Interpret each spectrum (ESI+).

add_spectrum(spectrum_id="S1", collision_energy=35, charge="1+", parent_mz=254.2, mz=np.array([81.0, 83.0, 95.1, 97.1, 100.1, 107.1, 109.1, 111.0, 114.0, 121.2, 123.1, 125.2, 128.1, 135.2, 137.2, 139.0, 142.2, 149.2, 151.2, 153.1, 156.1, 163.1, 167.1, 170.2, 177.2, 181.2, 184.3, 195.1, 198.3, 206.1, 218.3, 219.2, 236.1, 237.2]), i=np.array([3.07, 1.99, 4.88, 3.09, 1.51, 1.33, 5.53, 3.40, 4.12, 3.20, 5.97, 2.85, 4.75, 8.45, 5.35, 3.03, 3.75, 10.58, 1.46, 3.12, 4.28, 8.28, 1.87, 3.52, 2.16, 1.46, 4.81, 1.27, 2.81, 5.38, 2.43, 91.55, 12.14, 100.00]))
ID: Ion formula probably C16H32NO+. The call may need more than this one scan. RT = 926 s

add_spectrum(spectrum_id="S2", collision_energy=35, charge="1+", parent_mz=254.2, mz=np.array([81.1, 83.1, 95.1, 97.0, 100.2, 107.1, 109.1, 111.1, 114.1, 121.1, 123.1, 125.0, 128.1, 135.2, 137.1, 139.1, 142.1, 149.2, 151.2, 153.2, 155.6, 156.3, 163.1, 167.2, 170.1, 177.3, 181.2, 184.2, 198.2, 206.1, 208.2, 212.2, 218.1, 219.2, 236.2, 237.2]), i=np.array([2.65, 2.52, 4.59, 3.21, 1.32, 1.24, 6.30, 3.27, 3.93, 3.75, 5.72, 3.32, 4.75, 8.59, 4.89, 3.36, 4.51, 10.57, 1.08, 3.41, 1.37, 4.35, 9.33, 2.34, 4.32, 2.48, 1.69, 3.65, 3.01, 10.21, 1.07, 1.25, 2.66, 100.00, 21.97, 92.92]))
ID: Ion formula probably C16H32NO+. The call may need more than this one scan. RT = 928 s

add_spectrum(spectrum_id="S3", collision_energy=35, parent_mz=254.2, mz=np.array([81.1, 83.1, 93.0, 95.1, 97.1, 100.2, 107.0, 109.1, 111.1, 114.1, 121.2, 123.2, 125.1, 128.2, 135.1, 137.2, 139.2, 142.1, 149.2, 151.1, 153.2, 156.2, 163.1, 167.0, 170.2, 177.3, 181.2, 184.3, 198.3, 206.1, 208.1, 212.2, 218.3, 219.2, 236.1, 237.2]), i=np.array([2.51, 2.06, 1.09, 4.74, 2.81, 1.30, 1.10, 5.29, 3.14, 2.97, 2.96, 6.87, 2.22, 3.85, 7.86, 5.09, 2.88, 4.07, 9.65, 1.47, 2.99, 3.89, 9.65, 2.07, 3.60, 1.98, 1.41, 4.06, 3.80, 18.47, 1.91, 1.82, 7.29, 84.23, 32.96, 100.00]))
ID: Ion formula probably C16H32NO+. The call may need more than this one scan. RT = 931 s

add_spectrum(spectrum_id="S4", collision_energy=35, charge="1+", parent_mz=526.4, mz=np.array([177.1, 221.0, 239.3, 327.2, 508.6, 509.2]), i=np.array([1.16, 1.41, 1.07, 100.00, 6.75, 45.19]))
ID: Ion formula probably C27H60NO8+. The call may need more than this one scan. RT = 956 s

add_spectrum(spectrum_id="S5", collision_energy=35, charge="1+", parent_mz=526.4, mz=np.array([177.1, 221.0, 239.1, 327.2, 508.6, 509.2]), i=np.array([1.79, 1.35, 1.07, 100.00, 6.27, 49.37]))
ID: Ion formula probably C27H60NO8+. The call may need more than this one scan. RT = 964 s

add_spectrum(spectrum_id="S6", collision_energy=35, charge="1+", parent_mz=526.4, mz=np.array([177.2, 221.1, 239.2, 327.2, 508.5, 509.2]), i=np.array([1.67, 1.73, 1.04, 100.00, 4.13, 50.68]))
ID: Ion formula probably C27H60NO8+. The call may need more than this one scan. RT = 970 s

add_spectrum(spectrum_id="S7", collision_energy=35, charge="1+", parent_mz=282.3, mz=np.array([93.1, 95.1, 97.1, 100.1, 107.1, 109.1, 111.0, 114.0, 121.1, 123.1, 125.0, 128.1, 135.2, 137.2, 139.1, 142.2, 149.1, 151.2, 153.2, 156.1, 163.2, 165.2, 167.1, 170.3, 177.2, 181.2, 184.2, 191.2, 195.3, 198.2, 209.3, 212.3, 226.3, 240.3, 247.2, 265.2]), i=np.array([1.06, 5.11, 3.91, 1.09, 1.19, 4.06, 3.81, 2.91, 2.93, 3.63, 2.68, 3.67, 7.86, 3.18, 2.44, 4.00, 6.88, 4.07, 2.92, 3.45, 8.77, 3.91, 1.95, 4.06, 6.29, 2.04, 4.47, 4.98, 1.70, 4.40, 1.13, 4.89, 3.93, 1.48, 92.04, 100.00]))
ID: Ion formula probably C18H36NO+. The call may need more than this one scan. RT = 1003 s

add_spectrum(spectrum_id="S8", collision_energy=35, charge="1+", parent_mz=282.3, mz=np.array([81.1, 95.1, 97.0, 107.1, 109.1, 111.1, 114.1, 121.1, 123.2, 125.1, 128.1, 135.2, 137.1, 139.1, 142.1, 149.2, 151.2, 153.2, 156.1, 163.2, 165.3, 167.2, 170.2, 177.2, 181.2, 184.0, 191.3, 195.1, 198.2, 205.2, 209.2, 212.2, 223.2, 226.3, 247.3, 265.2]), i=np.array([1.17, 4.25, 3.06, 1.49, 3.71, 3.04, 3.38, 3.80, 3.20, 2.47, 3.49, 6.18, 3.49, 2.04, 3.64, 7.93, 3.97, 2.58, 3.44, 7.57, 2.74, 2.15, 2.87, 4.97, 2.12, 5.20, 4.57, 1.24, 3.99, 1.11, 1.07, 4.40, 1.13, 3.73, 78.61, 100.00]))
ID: Ion formula probably C18H36NO+. The call may need more than this one scan. RT = 1005 s

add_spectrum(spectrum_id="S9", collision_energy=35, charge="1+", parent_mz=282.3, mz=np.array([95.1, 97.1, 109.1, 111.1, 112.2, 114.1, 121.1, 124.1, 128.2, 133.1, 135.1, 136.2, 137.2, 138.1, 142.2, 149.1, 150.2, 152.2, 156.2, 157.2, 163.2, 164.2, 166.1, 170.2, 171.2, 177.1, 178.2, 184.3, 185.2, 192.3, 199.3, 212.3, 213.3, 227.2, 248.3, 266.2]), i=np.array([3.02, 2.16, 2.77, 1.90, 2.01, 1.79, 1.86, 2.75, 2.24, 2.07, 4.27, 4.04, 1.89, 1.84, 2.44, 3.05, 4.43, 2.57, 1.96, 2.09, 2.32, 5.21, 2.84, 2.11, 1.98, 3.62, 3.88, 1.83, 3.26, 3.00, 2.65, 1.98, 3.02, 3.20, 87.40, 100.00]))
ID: Ion formula probably C18H36NO+. The call may need more than this one scan. RT = 1005 s

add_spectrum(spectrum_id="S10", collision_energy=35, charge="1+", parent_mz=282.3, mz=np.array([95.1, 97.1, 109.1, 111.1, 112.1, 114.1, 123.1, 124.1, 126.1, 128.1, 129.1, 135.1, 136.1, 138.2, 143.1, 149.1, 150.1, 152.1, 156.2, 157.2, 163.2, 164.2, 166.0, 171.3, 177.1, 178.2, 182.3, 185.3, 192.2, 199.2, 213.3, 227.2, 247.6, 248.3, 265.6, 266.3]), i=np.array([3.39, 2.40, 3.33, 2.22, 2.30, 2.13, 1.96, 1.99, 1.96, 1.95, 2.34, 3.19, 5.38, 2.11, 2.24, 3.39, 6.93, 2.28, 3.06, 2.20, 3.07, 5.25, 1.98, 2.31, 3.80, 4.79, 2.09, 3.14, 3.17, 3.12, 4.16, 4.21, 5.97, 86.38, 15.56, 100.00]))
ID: Ion formula probably C18H36NO+. The call may need more than this one scan. RT = 1007 s

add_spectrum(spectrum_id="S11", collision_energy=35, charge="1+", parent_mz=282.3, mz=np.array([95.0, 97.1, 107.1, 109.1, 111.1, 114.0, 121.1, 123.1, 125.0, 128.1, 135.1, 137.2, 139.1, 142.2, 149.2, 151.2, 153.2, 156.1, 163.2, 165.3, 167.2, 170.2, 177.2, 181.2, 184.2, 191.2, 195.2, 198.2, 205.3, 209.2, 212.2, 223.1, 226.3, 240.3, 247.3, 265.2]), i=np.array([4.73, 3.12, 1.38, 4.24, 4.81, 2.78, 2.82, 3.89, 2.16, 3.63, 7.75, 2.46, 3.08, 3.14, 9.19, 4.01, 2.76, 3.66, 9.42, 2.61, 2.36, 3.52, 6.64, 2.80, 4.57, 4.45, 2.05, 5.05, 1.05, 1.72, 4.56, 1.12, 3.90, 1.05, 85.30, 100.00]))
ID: Ion formula probably C18H36NO+. The call may need more than this one scan. RT = 1010 s

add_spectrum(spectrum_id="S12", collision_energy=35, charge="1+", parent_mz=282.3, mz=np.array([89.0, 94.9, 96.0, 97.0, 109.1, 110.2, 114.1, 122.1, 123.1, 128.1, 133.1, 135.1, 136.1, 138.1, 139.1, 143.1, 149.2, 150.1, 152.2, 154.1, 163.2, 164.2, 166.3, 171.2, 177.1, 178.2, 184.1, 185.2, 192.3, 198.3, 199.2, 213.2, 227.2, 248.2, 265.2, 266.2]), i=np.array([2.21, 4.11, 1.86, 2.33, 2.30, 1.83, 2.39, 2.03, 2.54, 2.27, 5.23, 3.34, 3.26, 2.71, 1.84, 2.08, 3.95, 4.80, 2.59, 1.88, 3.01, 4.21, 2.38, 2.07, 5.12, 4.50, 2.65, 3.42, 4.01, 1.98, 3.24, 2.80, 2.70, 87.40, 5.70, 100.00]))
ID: Ion formula probably C18H36NO+. The call may need more than this one scan. Estimated probability 0.62. RT = 1011 s

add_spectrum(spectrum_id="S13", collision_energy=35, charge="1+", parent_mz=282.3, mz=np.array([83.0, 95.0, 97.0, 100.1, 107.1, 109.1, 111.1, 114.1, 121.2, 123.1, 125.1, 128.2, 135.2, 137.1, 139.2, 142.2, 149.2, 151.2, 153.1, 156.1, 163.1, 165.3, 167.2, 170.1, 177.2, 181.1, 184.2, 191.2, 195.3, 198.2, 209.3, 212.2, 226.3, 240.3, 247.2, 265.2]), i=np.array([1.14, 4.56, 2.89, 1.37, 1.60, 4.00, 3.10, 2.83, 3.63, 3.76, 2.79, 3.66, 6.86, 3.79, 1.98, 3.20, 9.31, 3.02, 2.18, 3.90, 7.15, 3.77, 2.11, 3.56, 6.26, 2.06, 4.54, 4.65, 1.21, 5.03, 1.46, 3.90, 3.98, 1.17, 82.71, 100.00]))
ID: Ion formula probably C18H36NO+. The call may need more than this one scan. RT = 1012 s

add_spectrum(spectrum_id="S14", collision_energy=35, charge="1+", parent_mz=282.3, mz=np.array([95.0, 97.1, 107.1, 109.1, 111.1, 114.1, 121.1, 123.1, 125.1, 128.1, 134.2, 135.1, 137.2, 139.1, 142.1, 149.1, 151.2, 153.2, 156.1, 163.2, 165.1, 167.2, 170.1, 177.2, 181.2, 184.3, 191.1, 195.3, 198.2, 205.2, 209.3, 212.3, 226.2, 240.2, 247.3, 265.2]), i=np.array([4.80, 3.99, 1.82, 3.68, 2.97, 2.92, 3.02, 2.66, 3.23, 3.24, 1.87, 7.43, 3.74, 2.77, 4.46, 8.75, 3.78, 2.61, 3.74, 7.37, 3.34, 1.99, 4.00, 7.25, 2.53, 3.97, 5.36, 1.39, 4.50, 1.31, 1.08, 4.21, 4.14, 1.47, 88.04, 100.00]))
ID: Ion formula probably C18H36NO+. The call may need more than this one scan. RT = 1014 s

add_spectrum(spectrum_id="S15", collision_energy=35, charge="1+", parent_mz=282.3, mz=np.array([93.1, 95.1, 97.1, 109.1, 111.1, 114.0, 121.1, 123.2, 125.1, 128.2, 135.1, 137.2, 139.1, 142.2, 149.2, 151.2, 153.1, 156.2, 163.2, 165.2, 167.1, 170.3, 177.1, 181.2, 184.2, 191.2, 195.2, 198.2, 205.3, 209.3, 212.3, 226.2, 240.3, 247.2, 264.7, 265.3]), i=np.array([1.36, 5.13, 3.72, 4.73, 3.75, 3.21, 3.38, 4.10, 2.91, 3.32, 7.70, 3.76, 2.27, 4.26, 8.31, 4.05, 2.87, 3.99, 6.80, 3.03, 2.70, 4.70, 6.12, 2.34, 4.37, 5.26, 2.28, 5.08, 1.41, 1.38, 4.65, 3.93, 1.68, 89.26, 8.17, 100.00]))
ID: Ion formula probably C18H36NO+. The call may need more than this one scan. RT = 1016 s

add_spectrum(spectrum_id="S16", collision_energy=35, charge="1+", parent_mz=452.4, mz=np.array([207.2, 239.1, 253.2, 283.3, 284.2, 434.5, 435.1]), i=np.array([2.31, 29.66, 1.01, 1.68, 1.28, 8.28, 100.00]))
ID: Ion formula probably C24H54NO6+. The call may need more than this one scan. RT = 1016 s
